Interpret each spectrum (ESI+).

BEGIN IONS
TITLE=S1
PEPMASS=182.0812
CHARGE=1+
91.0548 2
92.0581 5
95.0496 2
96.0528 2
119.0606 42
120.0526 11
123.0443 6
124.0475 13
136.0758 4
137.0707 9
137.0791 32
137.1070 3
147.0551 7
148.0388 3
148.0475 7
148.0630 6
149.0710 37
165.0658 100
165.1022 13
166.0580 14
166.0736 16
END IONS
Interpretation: Ion formula probably C9H12NO3+. Some main peaks are unassigned, so the spectrum may be mixed. Observed at 2.2 min.

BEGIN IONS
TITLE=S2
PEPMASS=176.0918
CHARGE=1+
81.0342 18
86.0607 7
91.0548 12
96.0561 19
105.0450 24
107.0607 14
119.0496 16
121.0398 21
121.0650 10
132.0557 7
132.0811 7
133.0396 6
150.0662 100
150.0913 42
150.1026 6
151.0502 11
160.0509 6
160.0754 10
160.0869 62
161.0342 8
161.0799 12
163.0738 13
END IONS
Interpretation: Ion formula probably C7H14NO4+. Some main peaks are unassigned, so the spectrum may be mixed. Observed at 2.6 min.

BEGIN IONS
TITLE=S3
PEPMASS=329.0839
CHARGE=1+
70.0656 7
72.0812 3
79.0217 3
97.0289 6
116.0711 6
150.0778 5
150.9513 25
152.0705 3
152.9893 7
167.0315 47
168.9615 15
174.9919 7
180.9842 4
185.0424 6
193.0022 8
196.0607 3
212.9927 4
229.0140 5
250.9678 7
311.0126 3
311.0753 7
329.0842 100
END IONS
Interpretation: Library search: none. No confident formula. Losses from the precursor: C6H10O5 to 167.0315. Low-mass fragments fit 152.0705 C8H10NO2+, 150.0778 C6H8N5+, 116.0711 C5H10NO2+, 97.0289 C5H5O2+, 72.0812 C4H10N+, 70.0656 C4H8N+. Observed at 2.6 min.

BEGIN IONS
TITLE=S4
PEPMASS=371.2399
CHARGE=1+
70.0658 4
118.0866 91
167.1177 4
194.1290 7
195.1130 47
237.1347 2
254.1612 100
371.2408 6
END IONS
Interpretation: [M+H]+ of C16H30N6O4; a weak lead is Arg-Val-Pro, CC(C)C(NC(=O)C(N)CCCN=C(N)N)C(=O)N1CCCC1C(=O)O or something close to it. A better scan would help confirm this. Observed at 2.8 min.
Candidates for C16H30N6O4 [M+H]+, with the chance of each: 0.54 Arg-Val-Pro, CC(C)C(NC(=O)C(N)CCCN=C(N)N)C(=O)N1CCCC1C(=O)O; 0.46 other
Annotated peaks: 70.0658 C4H8N+; 118.0866 C5H12NO2+; 194.1290 C10H16N3O+; 195.1130 C10H15N2O2+; 254.1612 C11H20N5O2+; 371.2408 C16H31N6O4+ precursor

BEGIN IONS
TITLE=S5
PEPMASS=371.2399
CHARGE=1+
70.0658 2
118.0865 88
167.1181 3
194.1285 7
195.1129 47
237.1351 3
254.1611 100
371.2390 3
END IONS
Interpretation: [M+H]+ of C16H30N6O4; a weak lead is Arg-Val-Pro, CC(C)C(NC(=O)C(N)CCCN=C(N)N)C(=O)N1CCCC1C(=O)O or something close to it. Class: Carboxylic acids and derivatives. A better scan would help confirm this. Observed at 2.9 min.
Candidates for C16H30N6O4 [M+H]+, with the chance of each: 0.61 Arg-Val-Pro, CC(C)C(NC(=O)C(N)CCCN=C(N)N)C(=O)N1CCCC1C(=O)O; 0.39 other
Annotated peaks: 118.0865 C5H12NO2+; 194.1285 C10H16N3O+; 195.1129 C10H15N2O2+; 254.1611 C11H20N5O2+; 371.2390 C16H31N6O4+ precursor

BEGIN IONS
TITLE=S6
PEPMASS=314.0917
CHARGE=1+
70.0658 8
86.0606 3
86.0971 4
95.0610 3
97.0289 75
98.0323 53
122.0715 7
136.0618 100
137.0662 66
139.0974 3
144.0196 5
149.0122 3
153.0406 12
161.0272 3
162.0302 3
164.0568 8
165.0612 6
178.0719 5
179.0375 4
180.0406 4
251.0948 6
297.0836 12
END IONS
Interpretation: Likely 5'-Deoxy-5'-(methylsulfinyl)adenosine, C[S+]([O-])CC1OC(n2cnc3c(N)ncnc32)C(O)C1O or a close isomer (C11H15N5O4S, [M+H]+). Class: 5'-deoxyribonucleosides. Observed at 2.9 min.
Candidates for C11H15N5O4S [M+H]+, with the chance of each: 0.36 5'-Deoxy-5'-(methylsulfinyl)adenosine, C[S+]([O-])CC1OC(n2cnc3c(N)ncnc32)C(O)C1O; 0.64 other
Annotated peaks: 70.0658 C4H8N+; 97.0289 C5H5O2+; 122.0715 C6H8N3+; 136.0618 C5H6N5+; 153.0406 C5H5N4O2+; 164.0568 C6H6N5O+; 178.0719 C7H8N5O+

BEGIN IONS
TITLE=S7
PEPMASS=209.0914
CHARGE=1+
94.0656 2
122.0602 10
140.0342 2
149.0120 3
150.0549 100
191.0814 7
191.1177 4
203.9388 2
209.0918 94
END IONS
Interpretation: Ion C10H13N2O3+, likely [M+H]+ of C10H12N2O3; structure open. Observed at 2.9 min.
Annotated peaks: 122.0602 C7H8NO+ (loss of C3H5NO2); 150.0549 C8H8NO2+ (loss of C2H5NO); 191.0814 C10H11N2O2+ (loss of H2O); 209.0918 C10H13N2O3+ precursor

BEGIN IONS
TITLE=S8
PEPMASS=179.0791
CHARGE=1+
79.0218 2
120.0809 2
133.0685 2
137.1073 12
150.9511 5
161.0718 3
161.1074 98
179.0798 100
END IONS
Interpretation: Composition C7H12N2NaO2+; not identified further. This ion alone may not settle the call. Observed at 3.1 min.

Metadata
Source: Streptomyces sp. 11-1-2
Instrument: Q Exactive
Material: agar culture ethyl acetate extract
Time: 14 days
Genotype: wild type
Strain: 11-1-2
Medium: modified maltose-yeast extract-malt extract agar
Study: Metabolomics of plant pathogen Streptomyces sp. 11-1-2
Accession: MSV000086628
